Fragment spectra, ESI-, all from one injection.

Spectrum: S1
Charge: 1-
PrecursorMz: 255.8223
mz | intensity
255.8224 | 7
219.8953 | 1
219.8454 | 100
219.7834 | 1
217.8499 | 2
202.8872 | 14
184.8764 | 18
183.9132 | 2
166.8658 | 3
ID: Likely inorganic or metal-containing ion. tR 401 s. CE 57.

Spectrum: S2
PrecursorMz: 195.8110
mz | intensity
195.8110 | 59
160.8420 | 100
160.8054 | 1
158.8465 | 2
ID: Likely inorganic or metal-containing ion. tR 402 s. CE 57.

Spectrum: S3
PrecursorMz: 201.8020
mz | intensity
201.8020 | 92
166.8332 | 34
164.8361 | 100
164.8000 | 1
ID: Likely inorganic or metal-containing ion. This scan alone may not settle the call. tR 402 s. CE 57.

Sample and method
Organism: Homo sapiens
Acquired on: Thermo Q Exactive HF hybrid Orbitrap
Sample: treatment: mock infection (DMEM only); material: A549 cells; strain: A549; time: 4 days; genotype: Human
Project: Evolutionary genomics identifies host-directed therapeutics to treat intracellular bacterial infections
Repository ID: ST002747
